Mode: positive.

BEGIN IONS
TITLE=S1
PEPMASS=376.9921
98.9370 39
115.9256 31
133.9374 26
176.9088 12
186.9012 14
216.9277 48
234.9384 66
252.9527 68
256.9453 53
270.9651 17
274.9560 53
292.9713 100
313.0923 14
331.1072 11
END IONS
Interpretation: Reads as inorganic or metal-containing ion. Estimated probability 0.80. Retention 9.8 min.

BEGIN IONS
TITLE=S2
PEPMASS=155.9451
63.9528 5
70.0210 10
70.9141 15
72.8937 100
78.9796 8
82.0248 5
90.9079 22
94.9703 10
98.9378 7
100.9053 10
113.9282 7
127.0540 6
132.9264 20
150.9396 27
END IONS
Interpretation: Reads as inorganic or metal-containing ion. Estimated probability 0.80. Retention 9.9 min.

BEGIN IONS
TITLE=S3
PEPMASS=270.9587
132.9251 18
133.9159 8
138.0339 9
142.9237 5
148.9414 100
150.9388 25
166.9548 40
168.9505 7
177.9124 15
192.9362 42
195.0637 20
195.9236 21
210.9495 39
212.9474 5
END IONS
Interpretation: Reads as inorganic or metal-containing ion. Estimated probability 0.80. Retention 10.0 min.

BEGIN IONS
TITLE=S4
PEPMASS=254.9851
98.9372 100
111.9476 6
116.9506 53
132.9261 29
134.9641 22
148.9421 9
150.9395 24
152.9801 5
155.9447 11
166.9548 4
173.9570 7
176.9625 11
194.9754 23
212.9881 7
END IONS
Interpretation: Reads as inorganic or metal-containing ion. Estimated probability 0.80. Retention 10.0 min.

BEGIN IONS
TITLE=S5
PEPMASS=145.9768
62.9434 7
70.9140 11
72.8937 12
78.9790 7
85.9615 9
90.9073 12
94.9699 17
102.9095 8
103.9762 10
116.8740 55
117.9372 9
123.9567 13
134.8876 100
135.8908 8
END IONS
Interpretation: Reads as inorganic or metal-containing ion. Estimated probability 0.80. Retention 10.0 min.

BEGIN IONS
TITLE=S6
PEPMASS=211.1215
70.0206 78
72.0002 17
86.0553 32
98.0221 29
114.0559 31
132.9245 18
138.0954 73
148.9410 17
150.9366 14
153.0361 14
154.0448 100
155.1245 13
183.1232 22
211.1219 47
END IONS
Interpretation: No confident match or formula. Retention 10.0 min.

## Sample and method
MS platform: impact HD
Run type: pooled QC
Title: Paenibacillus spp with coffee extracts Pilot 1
